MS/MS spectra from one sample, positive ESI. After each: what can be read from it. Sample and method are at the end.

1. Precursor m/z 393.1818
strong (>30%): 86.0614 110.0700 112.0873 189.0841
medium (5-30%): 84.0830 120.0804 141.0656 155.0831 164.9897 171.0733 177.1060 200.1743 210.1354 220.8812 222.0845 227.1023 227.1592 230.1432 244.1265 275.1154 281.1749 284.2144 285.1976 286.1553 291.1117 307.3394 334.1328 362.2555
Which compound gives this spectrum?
By mass alone: 141.0656 C6H9N2O2+, 120.0804 C8H10N+. Commonly read as 120.0804 (phenylalanine immonium), though other structures fit. No formula scored well. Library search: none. Retention 2.2 min.

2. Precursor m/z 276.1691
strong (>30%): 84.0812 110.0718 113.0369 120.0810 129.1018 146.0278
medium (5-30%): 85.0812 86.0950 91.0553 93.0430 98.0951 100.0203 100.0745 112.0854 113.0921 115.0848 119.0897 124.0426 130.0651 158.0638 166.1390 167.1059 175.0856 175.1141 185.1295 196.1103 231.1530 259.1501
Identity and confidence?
Tentative composition C15H22N3O2+. This scan alone may not settle the call. Retention 2.2 min.

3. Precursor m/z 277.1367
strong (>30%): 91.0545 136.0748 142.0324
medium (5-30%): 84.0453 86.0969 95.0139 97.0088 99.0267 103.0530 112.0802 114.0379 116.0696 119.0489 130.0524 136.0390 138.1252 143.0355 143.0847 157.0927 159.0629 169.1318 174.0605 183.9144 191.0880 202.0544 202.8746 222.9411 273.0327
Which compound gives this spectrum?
Tentative formulas, best first: C15H21N2OS+ 0.57. If right, neutral C15H20N2OS, [M+H]+. If C15H21N2OS+: assigned ions: 191.0880 C12H15S+, 143.0847 C11H11+, 142.0324 C6H8NOS+, 136.0748 C8H10NO+, 119.0489 C8H7O+, 114.0379 C5H8NS+, 99.0267 C5H7S+, 91.0545 C7H7+, 86.0969 C5H12N+, 84.0453 C4H6NO+. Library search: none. Retention 1.7 min.

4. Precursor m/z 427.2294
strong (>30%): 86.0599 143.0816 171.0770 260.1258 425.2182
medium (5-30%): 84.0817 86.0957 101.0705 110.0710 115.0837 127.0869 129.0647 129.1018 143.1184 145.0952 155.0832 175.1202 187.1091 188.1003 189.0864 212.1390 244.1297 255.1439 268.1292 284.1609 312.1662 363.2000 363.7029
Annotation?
By mass alone: 143.1184 C7H15N2O+, 143.0816 C6H11N2O2+, 127.0869 C6H11N2O+, 110.0710 C5H8N3+, 101.0705 C4H9N2O+, 86.0957 C5H12N+, 86.0599 C4H8NO+, 84.0817 C5H10N+. Commonly read as 110.0710 (histidine immonium), 86.0957 (leucine or isoleucine immonium), 84.0817 (lysine or pipecolate immonium), though other structures fit. No formula scored well. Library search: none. Retention 2.3 min.

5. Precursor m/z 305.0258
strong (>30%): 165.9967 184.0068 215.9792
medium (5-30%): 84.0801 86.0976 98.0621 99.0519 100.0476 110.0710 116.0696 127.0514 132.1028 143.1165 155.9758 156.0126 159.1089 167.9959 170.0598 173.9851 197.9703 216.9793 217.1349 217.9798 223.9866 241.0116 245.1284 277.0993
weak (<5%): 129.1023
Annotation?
By mass alone: 84.0801 C5H10N+. No formula scored well. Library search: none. Retention 1.9 min.

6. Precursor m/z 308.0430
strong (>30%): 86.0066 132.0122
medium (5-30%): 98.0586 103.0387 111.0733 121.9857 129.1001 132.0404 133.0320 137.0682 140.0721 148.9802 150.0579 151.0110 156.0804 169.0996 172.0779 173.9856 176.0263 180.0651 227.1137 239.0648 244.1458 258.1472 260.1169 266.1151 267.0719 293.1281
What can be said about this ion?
By mass alone: 156.0804 C11H10N+, 103.0387 C4H7O3+. Tentative formulas, best first: C10H14NO8S+ 0.09. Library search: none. Retention 2.1 min.

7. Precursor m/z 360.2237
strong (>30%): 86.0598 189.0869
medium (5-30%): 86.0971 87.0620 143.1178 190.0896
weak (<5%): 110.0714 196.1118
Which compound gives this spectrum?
By mass alone: 86.0971 C5H12N+, 86.0598 C4H8NO+. Commonly read as 86.0971 (leucine or isoleucine immonium), though other structures fit. No formula scored well. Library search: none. Retention 1.5 min.

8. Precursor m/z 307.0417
strong (>30%): 140.0171 [C6H6NOS+] 186.0214 [C7H8NO3S+] 217.9941 [C7H8NO3S2+ (C3H7NO2 lost)]
medium (5-30%): 84.0442 [C4H6NO+] 98.0837 110.0699 132.0099 158.0248 187.0244 188.0173 195.1181 226.1074 280.1801 283.0685 286.1023 304.1392
weak (<5%): 129.1006 168.0159 168.1006 217.0692 237.0533 [C7H13N2O5S+ (C3H2S lost)] 240.9410 245.0240 [C8H9N2O5S+ (C2H6S lost)] 245.0814 246.8645 253.1024 255.0703 268.0931
Best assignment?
Tentative composition C10H15N2O5S2+. (p = 0.57). Retention 1.5 min.

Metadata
MS platform: maXis
Study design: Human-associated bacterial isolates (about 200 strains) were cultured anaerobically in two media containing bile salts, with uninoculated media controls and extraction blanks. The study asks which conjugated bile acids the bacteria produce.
Medium: fecal culture medium with bile salts
Time: 72 h anaerobic incubation
Strain: Bacteroides sp. 2_1_22
Extract: methanol
Run type: medium control
Method: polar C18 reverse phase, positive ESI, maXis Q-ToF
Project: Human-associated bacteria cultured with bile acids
